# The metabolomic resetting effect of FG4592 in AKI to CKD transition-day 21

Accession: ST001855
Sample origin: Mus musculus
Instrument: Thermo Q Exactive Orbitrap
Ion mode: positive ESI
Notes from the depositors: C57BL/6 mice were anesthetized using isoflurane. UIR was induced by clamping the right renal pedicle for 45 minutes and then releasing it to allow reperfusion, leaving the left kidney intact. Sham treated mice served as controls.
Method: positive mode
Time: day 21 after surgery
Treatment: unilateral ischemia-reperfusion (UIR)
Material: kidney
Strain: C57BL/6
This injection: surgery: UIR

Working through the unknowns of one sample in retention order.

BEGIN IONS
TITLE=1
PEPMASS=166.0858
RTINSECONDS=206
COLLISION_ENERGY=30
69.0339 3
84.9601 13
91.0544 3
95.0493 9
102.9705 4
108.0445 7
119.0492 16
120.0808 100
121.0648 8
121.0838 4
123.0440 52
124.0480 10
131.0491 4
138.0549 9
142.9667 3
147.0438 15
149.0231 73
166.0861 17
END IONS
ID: [M+H]+ of C9H11NO2, probably Phenylalanine, NC(Cc1ccccc1)C(=O)O.
Peaks:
  95.0493 C6H7O+ (loss of C3H5NO)
  108.0445 C6H6NO+ (loss of C3H6O)
  119.0492 C8H7O+ (loss of CH5NO)
  120.0808 C8H10N+ phenylalanine immonium
  121.0648 C8H9O+ (loss of CH3NO)
  123.0440 C7H7O2+ (loss of C2H5N)
  138.0549 C7H8NO2+ (loss of C2H4)
  166.0861 precursor
Candidates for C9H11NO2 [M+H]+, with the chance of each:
  Phenylalanine, NC(Cc1ccccc1)C(=O)O: 0.82
  none of these: 0.18

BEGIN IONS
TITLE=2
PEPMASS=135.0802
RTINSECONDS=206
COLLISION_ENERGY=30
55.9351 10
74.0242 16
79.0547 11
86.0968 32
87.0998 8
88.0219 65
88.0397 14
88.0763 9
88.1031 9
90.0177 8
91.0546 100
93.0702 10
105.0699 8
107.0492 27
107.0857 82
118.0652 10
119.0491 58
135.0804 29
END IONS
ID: Mass differences fit CO to 107.0857. Fragments with one fitting formula: 107.0857 C8H11+, 107.0492 C7H7O+, 105.0699 C8H9+, 93.0702 C7H9+, 91.0546 C7H7+, 86.0968 C5H12N+, 79.0547 C6H7+. The spectrum may be mixed.

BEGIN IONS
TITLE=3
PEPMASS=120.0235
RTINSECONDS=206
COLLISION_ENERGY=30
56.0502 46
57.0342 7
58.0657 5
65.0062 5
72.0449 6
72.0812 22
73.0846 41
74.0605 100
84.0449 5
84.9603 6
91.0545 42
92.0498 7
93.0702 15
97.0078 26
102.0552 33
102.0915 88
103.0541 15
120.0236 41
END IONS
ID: Fragments with one fitting formula: 84.0449 C4H6NO+, 72.0449 C3H6NO+, 57.0342 C3H5O+, 56.0502 C3H6N+. The spectrum may be mixed.

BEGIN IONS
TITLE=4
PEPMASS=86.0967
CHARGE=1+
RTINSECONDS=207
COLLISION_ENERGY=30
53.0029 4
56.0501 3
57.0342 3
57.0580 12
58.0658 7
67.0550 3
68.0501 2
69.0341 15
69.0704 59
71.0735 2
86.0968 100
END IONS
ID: C5H12N+; most likely C5H11N as [M+H]+. No structure assigned.
Peaks:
  56.0501 C3H6N+ (loss of C2H6)
  58.0658 C3H8N+ (loss of C2H4)
  69.0704 C5H9+ (loss of NH3)
  86.0968 precursor

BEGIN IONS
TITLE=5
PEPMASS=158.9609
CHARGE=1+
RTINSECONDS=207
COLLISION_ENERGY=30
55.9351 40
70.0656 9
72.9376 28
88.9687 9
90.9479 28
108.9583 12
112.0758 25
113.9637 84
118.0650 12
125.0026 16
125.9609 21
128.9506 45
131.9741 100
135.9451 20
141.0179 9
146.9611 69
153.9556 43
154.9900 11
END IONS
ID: Likely inorganic or metal-containing ion.

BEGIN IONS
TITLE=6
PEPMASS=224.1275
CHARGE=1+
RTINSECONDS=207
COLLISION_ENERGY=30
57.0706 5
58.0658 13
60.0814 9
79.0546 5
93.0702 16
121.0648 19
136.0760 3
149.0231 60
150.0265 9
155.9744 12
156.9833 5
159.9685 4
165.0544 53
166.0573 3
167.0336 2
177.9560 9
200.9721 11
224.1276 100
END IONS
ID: Tentative composition C12H18NO3+.
Peaks:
  57.0706 C4H9+ (loss of C8H9NO3)
  58.0658 C3H8N+ (loss of C9H10O3)
  60.0814 C3H10N+ (loss of C9H8O3)
  79.0546 C6H7+ (loss of C6H11NO3)
  93.0702 C7H9+ (loss of C5H9NO3)
  121.0648 C8H9O+ (loss of C4H9NO2)
  136.0760 C8H10NO+ (loss of C4H8O2)
  165.0544 C9H9O3+ (loss of C3H9N)
  224.1276 precursor

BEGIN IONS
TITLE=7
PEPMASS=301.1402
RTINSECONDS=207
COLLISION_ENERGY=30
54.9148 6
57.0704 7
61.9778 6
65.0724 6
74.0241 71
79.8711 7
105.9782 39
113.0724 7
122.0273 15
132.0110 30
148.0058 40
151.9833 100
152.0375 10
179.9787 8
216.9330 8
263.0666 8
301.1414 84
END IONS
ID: Composition C16H22NaO4+; not identified further. This scan alone may not settle the call. Much of the strong signal is not assigned to this ion.

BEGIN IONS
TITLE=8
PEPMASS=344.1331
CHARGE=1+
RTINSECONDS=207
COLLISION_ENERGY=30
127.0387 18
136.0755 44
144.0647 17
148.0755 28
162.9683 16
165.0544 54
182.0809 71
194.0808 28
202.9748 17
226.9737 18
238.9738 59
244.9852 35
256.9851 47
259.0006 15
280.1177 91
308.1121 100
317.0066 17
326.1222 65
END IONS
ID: Likely N-Fructosyl tyrosine, O=C(O)C(Cc1ccc(O)cc1)NCC1(O)OC(CO)C(O)C1O or a close isomer (C15H21NO8, [M+H]+).
Peaks:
  127.0387 C6H7O3+
  136.0755 C8H10NO+
  144.0647 C6H10NO3+
  148.0755 C9H10NO+ (loss of C6H12O7)
  165.0544 C9H9O3+ (loss of C6H13NO5)
  182.0809 C9H12NO3+ (loss of C6H10O5)
  194.0808 C10H12NO3+ (loss of C5H10O5)
  280.1177 C14H18NO5+ (loss of CH2O2 + H2O)
  308.1121 C15H18NO6+ (loss of 2 H2O)
Candidates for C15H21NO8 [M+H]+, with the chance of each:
  N-(1-deoxy-fructopyranos-1-yl)-tyrosine betaine, O=C(O)C(Cc1ccc(O)cc1)NCC1(O)OCC(O)C(O)C1O: 0.07
  N-Fructosyl tyrosine, O=C(O)C(Cc1ccc(O)cc1)NCC1(O)OC(CO)C(O)C1O: 0.05
  none of these: 0.88

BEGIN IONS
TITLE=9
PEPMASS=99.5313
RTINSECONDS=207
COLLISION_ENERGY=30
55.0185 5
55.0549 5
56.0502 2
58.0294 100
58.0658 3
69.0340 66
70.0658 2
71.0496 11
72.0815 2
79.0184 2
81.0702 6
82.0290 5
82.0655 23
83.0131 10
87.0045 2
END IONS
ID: Not annotated. The spectrum may be mixed.

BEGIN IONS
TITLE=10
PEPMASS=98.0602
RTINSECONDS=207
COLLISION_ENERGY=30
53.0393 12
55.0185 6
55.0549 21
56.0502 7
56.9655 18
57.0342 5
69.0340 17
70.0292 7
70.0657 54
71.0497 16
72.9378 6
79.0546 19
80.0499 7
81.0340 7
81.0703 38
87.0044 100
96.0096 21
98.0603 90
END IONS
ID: Tentative composition C5H8NO+. Possibly formed in the source. The spectrum may be mixed.

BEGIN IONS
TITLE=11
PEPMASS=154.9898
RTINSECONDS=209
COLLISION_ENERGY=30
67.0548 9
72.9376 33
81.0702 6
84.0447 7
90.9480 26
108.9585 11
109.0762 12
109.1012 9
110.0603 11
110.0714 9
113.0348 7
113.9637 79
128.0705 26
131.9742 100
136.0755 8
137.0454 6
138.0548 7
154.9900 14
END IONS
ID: Likely inorganic or metal-containing ion. This scan alone may not settle the call.

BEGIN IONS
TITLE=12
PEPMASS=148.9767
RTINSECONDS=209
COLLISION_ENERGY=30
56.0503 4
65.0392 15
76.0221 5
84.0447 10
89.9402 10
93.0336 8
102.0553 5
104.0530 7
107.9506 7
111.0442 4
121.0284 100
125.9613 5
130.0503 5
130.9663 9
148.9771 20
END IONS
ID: Not annotated. The spectrum may be mixed.

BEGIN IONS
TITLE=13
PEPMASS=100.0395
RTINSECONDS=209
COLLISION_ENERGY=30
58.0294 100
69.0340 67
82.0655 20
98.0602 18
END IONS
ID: Tentative composition C4H6NO2+. The spectrum may be mixed.

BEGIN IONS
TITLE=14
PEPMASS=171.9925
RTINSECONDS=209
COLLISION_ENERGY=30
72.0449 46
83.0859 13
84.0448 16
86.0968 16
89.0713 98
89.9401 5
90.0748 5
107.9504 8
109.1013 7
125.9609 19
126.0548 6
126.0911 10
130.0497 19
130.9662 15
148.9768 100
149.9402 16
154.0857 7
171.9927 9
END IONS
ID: Unassigned. The spectrum may be mixed.

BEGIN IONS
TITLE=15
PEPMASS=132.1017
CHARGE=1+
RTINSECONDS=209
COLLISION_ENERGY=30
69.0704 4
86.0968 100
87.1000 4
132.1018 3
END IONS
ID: Tentatively Leucine, CC(C)CC(N)C(=O)O or a related isomer (C6H13NO2, [M+H]+). Likely class: Carboxylic acids and derivatives.
Peaks:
  69.0704 C5H9+ (loss of CH5NO2)
  86.0968 C5H12N+ (loss of CH2O2)
  132.1018 precursor
Candidates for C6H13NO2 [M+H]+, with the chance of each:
  Leucine, CC(C)CC(N)C(=O)O: 0.27
  Isoleucine, CCC(C)C(N)C(=O)O: 0.09
  none of these: 0.64

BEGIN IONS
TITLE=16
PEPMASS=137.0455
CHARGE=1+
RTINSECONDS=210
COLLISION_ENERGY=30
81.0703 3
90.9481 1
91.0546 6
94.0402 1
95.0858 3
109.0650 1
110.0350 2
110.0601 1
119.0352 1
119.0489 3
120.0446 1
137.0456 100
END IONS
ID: C5H5N4O+; most likely C5H4N4O as [M+H]+. No structure assigned.

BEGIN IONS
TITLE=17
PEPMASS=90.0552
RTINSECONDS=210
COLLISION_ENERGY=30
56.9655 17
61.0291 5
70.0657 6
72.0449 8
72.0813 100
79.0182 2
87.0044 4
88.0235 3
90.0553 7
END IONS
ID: Composition C3H8NO2+; not identified further. Much of the strong signal is not assigned to this ion.

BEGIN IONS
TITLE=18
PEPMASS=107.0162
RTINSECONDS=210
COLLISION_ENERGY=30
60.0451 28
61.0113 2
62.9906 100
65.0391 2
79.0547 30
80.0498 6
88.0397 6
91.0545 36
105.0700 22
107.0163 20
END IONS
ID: Not annotated. The spectrum may be mixed.

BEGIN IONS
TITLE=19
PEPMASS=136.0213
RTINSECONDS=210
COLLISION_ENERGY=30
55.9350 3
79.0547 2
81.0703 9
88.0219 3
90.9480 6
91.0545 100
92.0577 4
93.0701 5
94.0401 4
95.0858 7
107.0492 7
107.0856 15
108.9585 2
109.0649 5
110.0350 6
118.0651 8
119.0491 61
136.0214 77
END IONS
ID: Tentative composition C7H6NS+. This spectrum alone may not be enough to confirm it. The spectrum may be mixed.

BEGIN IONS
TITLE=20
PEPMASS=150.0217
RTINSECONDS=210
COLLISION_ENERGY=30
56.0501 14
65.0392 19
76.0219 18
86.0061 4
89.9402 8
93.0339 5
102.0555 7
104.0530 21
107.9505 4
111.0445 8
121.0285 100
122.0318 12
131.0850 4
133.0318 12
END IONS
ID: Fragments with one fitting formula: 102.0555 C4H8NO2+, 56.0501 C3H6N+. The spectrum may be mixed.

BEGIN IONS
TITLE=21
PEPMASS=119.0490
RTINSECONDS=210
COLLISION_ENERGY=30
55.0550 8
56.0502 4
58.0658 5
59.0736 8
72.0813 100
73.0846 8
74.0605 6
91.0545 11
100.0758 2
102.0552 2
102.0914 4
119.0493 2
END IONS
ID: Tentative composition C8H7O+. The spectrum may be mixed.

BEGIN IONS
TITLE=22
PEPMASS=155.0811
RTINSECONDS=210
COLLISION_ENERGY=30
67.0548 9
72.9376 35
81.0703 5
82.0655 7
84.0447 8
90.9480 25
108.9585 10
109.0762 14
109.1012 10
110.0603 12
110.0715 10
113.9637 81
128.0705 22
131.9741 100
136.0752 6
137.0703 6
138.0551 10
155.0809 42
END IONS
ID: Tentative composition C7H11N2O2+. Another ion of the same compound would help confirm this. Much of the strong signal is not assigned to this ion. The spectrum may be mixed.

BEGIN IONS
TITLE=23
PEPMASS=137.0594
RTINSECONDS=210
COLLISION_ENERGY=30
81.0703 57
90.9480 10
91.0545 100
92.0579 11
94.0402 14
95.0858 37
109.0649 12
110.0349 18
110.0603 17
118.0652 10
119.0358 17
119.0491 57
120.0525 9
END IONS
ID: C8H9O2+; most likely C8H8O2 as [M+H]+. No structure assigned. This scan alone may not settle the call. The spectrum may be mixed.
Peaks:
  81.0703 C6H9+ (loss of C2O2)
  91.0545 C7H7+ (loss of CH2O2)
  109.0649 C7H9O+ (loss of CO)
  119.0491 C8H7O+ (loss of H2O)
Candidates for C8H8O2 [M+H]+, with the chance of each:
  Phenylacetic acid, O=C(O)Cc1ccccc1: 0.32
  none of these: 0.68

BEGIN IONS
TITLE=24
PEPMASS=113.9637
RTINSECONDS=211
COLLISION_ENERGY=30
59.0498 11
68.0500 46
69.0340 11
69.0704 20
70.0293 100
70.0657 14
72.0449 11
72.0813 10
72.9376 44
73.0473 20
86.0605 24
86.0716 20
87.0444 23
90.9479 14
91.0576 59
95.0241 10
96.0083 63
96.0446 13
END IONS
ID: Not annotated. The spectrum may be mixed.

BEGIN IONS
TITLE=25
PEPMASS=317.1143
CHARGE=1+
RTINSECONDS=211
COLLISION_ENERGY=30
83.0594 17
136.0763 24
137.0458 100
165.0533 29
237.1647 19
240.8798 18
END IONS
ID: Composition C16H22KO4+; not identified further. Another ion of the same compound would help confirm this. Much of the strong signal is not assigned to this ion.
